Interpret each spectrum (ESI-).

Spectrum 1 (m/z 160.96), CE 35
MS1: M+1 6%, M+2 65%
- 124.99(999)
Best ion formula, uncertain: C6H3Cl2O-. May be an in-source fragment. Eluted at 50.2 min.

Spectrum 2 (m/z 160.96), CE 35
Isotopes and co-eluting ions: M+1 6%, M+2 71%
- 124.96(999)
Best ion formula, uncertain: C6H3Cl2O-. May be an in-source fragment. Eluted at 50.2 min.

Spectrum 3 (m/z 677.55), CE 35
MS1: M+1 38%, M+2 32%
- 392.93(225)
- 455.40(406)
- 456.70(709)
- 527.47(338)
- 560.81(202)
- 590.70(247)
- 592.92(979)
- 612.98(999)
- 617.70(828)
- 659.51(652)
Likely inorganic or metal-containing ion. (p = 0.65). Eluted at 50.3 min.

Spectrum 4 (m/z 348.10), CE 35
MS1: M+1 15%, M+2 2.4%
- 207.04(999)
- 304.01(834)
[M-H]- of C16H19N3O4S; a weak lead is Ampicillin, CC1(C)SC2C(NC(=O)C(N)c3ccccc3)C(=O)N2C1C(=O)O or something close to it. This scan alone may not settle the call. (p = 0.54). Eluted at 50.3 min.
Possible structures for C16H19N3O4S [M-H]- (probability): Ampicillin, CC1(C)SC2C(NC(=O)C(N)c3ccccc3)C(=O)N2C1C(=O)O 0.54; Penicillin T, CC1(C)SC2C(NC(=O)Cc3ccc(N)cc3)C(=O)N2C1C(=O)O 0.04; not listed 0.42

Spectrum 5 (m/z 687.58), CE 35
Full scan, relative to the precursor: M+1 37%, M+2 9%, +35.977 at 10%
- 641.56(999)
Likely inorganic or metal-containing ion. This scan alone may not settle the call. (p = 0.78). Eluted at 50.3 min.

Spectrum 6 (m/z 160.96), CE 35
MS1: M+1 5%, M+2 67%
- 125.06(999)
Best ion formula, uncertain: C6H3Cl2O-. May be an in-source fragment. Eluted at 50.3 min.

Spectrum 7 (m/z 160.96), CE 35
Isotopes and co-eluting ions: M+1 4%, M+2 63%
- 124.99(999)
Best ion formula, uncertain: C6H3Cl2O-. May be an in-source fragment. Eluted at 50.4 min.

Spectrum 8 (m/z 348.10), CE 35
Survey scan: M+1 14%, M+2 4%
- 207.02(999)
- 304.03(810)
[M-H]- of C16H19N3O4S; a weak lead is Ampicillin, CC1(C)SC2C(NC(=O)C(N)c3ccccc3)C(=O)N2C1C(=O)O or something close to it. This scan alone may not settle the call. (p = 0.56). Eluted at 50.4 min.
Possible structures for C16H19N3O4S [M-H]- (probability): Ampicillin, CC1(C)SC2C(NC(=O)C(N)c3ccccc3)C(=O)N2C1C(=O)O 0.56; CC1(C)SC2CN(NC(=O)Cc3ccccc3)C(=O)N2C1C(=O)O 0.06; Penicillin T, CC1(C)SC2C(NC(=O)Cc3ccc(N)cc3)C(=O)N2C1C(=O)O 0.06; cephradine, CC1=C(C(=O)O)N2C(=O)C(NC(=O)C(N)C3=CCC=CC3)C2SC1 0.04; not listed 0.28

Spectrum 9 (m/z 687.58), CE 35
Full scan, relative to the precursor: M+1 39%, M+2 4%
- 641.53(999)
Likely inorganic or metal-containing ion. This scan alone may not settle the call. (p = 0.78). Eluted at 50.4 min.

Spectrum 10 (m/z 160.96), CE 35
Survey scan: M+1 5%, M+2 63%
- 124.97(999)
Best ion formula, uncertain: C6H3Cl2O-. May be an in-source fragment. Eluted at 50.4 min.

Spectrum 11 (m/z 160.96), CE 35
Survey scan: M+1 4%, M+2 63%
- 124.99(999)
Best ion formula, uncertain: C6H3Cl2O-. This scan alone may not settle the call. Eluted at 50.5 min.

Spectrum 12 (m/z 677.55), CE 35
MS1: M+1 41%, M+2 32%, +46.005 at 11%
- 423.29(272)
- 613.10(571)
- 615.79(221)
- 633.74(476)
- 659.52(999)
Likely inorganic or metal-containing ion. (p = 0.65). Eluted at 50.5 min.

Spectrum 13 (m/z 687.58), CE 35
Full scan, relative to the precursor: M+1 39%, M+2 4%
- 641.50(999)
Likely inorganic or metal-containing ion. This scan alone may not settle the call. (p = 0.78). Eluted at 50.5 min.

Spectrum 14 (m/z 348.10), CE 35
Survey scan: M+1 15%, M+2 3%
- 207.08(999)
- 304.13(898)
Best ion formula, uncertain: C16H18N3O4S-. This scan alone may not settle the call. Eluted at 50.5 min.

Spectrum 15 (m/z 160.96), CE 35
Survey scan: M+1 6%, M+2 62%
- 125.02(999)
Best ion formula, uncertain: C6H3Cl2O-. This scan alone may not settle the call. Eluted at 50.5 min.

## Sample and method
Listed for the study as a whole: Jatropha curcas, blank sample
Instrument: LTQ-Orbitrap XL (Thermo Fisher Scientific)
This injection: tissue: fruit; dev stage: stage 4; isolate: KDRI2022_SE15_JC0004; organism: Jatropha curcas
Title: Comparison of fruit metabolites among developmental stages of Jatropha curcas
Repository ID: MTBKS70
